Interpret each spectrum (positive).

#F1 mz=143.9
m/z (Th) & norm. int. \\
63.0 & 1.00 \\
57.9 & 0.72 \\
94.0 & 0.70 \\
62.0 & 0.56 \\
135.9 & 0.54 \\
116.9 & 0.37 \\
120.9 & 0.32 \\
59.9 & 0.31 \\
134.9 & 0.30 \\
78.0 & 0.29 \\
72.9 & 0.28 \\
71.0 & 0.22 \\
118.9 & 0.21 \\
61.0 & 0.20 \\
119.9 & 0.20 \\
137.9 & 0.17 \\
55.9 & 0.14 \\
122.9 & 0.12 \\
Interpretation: Reads as inorganic or metal-containing ion. It comes off at 625 s.

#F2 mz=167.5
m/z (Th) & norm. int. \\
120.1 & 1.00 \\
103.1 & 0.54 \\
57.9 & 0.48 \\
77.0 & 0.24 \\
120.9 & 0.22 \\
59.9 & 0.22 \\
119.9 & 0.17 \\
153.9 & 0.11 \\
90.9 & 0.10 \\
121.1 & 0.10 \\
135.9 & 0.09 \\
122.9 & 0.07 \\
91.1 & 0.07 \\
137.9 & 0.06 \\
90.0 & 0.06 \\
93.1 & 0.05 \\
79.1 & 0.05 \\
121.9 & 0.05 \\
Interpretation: Reads as inorganic or metal-containing ion. This scan alone may not settle the call. It comes off at 625 s.

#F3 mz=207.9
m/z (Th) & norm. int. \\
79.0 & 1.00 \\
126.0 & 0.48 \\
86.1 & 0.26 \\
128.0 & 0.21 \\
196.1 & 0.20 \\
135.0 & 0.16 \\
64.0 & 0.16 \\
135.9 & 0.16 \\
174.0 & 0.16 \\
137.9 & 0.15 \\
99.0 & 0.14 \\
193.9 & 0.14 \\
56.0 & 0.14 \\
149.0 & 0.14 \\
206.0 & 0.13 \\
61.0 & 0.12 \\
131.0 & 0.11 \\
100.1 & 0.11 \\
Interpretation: Reads as inorganic or metal-containing ion. It comes off at 625 s.

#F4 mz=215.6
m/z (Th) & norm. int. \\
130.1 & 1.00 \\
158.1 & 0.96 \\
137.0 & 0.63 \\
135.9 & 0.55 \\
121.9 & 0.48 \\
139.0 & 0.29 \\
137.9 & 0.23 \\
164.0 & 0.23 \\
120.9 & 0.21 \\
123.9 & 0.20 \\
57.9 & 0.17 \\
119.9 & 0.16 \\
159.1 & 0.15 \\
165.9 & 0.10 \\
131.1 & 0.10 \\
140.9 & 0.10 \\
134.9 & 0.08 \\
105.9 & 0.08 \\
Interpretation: Reads as inorganic or metal-containing ion. It comes off at 625 s.

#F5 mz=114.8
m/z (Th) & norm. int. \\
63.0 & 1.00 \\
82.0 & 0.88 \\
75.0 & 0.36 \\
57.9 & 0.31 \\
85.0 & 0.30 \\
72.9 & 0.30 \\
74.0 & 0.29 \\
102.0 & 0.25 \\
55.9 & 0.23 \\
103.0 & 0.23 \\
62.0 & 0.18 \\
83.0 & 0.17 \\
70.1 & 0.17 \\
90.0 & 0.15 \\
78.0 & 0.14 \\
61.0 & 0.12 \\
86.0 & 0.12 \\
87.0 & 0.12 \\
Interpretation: Reads as inorganic or metal-containing ion. It comes off at 626 s.

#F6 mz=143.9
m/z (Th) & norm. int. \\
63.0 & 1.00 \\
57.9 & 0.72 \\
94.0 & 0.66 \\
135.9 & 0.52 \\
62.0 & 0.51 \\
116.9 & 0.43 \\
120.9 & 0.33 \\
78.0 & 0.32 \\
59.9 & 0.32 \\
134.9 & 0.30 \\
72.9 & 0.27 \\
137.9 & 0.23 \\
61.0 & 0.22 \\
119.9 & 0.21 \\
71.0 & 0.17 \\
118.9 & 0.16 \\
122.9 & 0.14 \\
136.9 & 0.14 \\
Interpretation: Reads as inorganic or metal-containing ion. It comes off at 626 s.

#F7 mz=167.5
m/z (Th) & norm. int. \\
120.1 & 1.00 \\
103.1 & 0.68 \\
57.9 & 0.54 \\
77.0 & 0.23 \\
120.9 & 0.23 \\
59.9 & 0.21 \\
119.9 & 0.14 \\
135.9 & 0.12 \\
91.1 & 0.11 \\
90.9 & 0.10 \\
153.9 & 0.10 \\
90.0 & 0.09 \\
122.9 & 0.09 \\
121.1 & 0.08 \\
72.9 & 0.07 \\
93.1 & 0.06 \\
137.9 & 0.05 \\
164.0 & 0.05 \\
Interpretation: Reads as inorganic or metal-containing ion. This scan alone may not settle the call. It comes off at 626 s.

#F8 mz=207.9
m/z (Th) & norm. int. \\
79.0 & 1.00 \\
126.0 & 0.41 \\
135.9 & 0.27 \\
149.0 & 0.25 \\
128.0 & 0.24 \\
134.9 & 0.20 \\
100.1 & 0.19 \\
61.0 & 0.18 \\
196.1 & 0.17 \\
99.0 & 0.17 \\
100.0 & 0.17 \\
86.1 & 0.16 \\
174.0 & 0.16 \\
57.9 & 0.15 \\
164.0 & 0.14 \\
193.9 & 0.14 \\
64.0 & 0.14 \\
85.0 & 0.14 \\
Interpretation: Reads as inorganic or metal-containing ion. This scan alone may not settle the call. It comes off at 626 s.

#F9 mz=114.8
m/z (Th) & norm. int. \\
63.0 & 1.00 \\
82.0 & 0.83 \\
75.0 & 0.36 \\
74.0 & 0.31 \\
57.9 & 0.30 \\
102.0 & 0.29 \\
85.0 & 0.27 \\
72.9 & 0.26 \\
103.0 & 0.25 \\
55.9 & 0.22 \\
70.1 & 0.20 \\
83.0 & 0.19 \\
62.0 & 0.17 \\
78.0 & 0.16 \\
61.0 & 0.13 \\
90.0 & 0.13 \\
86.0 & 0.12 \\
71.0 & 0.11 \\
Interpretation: Reads as inorganic or metal-containing ion. This scan alone may not settle the call. It comes off at 627 s.

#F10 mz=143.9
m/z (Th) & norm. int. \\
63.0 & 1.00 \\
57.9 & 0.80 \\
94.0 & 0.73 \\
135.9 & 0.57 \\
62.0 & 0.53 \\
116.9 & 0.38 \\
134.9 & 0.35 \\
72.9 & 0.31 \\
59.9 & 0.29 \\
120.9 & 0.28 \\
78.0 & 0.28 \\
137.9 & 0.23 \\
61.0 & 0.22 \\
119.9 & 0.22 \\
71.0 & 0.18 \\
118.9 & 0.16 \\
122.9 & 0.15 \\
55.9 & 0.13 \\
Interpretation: Reads as inorganic or metal-containing ion. It comes off at 627 s.

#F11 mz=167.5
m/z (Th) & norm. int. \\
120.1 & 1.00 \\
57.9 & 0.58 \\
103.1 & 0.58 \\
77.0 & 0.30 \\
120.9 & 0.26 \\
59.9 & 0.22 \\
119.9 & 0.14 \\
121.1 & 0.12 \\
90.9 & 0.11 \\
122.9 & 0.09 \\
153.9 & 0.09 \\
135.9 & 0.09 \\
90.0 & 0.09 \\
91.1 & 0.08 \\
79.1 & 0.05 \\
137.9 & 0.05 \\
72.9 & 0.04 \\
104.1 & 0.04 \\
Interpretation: Reads as inorganic or metal-containing ion. This scan alone may not settle the call. It comes off at 627 s.

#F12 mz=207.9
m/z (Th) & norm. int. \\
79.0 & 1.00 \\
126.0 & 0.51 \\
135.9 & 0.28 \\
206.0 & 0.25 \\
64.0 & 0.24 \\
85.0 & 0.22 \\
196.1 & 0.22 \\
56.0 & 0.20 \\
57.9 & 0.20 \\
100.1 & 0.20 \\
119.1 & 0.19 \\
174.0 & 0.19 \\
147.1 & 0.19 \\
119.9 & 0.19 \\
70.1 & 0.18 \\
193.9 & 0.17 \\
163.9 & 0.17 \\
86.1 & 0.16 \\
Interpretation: Reads as inorganic or metal-containing ion. It comes off at 628 s.

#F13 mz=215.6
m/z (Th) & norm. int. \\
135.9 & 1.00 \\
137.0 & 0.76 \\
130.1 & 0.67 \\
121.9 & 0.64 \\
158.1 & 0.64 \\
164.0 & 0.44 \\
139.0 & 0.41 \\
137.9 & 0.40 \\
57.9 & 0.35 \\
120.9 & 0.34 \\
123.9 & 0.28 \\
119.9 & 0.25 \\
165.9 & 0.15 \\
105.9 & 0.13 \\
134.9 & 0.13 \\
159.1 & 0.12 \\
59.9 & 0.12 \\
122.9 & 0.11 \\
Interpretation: Reads as inorganic or metal-containing ion. It comes off at 628 s.

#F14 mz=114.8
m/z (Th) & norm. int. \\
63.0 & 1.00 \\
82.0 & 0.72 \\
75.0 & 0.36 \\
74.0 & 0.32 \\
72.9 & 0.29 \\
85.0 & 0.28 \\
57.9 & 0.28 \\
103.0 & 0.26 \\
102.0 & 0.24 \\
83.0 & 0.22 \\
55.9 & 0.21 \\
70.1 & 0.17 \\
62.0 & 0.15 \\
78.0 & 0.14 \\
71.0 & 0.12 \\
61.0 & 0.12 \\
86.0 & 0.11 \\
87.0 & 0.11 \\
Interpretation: Reads as inorganic or metal-containing ion. This scan alone may not settle the call. It comes off at 628 s.

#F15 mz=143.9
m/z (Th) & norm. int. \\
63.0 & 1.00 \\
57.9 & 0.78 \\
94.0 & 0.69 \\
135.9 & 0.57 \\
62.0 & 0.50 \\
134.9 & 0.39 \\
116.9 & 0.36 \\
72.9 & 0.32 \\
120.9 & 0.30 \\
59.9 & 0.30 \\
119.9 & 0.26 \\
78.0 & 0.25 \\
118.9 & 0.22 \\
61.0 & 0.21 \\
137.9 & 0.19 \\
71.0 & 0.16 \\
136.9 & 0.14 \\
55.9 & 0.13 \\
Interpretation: Reads as inorganic or metal-containing ion. It comes off at 629 s.

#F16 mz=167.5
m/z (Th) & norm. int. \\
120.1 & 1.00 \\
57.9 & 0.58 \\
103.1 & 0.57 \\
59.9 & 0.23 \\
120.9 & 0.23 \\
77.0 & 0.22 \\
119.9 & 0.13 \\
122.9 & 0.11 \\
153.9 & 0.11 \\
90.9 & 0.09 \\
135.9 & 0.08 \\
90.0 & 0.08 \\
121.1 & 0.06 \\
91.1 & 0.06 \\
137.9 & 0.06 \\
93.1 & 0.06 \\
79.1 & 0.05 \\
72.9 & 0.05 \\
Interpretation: Reads as inorganic or metal-containing ion. This scan alone may not settle the call. It comes off at 629 s.

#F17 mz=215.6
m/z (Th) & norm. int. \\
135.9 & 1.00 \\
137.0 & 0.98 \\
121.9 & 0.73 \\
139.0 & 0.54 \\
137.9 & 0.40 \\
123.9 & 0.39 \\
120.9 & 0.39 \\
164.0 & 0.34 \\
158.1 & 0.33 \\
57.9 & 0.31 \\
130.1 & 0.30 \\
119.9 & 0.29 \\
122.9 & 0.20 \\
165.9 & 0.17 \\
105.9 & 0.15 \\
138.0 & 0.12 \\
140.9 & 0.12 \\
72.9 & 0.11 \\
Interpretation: Reads as inorganic or metal-containing ion. It comes off at 629 s.

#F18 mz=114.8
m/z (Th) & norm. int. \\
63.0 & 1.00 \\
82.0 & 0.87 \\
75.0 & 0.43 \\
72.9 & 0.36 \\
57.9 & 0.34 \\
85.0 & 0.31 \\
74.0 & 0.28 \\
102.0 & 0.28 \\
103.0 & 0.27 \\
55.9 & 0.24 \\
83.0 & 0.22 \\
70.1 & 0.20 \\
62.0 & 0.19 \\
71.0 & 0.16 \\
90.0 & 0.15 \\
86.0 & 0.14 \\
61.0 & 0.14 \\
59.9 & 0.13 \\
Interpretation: Reads as inorganic or metal-containing ion. It comes off at 630 s.

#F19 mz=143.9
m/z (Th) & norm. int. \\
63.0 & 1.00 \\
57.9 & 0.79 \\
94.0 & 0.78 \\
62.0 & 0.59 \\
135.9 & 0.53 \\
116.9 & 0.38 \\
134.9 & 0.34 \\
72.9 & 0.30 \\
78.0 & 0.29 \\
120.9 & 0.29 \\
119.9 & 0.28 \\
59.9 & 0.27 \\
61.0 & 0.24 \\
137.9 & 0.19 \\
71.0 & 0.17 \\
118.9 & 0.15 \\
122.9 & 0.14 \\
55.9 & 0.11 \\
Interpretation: Reads as inorganic or metal-containing ion. It comes off at 630 s.

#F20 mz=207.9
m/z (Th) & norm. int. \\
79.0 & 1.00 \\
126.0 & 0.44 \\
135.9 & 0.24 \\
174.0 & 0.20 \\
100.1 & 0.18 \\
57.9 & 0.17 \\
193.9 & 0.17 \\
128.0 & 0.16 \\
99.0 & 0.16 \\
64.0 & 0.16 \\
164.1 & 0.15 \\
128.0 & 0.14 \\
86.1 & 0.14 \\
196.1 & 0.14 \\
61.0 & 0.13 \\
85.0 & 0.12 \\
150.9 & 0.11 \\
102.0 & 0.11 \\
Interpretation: Reads as inorganic or metal-containing ion. It comes off at 630 s.

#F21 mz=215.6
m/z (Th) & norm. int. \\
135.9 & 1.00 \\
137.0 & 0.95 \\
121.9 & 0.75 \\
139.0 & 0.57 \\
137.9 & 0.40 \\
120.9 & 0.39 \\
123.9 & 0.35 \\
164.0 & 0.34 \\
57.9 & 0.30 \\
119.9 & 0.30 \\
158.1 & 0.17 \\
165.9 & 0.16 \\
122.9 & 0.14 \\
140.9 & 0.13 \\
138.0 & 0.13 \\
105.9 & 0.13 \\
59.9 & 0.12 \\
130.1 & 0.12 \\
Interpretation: Reads as inorganic or metal-containing ion. It comes off at 630 s.

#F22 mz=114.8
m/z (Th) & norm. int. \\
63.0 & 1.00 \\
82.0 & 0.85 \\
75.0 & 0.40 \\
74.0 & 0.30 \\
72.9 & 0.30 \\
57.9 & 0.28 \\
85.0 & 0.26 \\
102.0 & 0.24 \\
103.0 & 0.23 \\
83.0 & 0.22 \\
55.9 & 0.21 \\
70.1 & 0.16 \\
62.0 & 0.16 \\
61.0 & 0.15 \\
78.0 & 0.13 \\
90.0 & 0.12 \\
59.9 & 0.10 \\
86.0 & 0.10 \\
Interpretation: Reads as inorganic or metal-containing ion. This scan alone may not settle the call. It comes off at 631 s.

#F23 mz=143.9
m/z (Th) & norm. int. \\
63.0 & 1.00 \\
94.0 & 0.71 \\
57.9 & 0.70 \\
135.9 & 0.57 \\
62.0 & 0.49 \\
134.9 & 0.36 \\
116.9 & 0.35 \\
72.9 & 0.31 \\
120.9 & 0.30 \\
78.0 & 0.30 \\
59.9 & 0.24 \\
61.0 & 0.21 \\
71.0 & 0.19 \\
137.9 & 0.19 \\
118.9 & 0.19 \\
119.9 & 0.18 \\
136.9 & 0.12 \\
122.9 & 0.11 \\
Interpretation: Reads as inorganic or metal-containing ion. It comes off at 631 s.

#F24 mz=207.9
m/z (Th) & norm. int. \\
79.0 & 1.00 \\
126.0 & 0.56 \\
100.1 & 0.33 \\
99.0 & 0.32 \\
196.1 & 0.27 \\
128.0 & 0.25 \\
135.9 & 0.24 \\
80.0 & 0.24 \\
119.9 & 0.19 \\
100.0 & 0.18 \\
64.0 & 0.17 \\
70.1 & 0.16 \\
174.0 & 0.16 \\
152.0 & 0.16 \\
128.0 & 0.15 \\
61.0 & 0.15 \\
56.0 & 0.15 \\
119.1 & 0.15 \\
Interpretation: Reads as inorganic or metal-containing ion. This scan alone may not settle the call. It comes off at 632 s.

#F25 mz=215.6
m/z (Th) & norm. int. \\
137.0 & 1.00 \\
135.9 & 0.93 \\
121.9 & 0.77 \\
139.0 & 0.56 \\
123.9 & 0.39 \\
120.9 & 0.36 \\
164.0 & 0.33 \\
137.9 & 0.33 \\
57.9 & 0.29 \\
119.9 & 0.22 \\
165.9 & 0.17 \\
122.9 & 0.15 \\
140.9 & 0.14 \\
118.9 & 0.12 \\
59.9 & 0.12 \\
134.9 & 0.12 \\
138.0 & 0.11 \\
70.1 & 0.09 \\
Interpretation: Reads as inorganic or metal-containing ion. It comes off at 632 s.

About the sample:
Organism: Brachypodium distachyon
MS platform: TripleTOF 6600
Preparation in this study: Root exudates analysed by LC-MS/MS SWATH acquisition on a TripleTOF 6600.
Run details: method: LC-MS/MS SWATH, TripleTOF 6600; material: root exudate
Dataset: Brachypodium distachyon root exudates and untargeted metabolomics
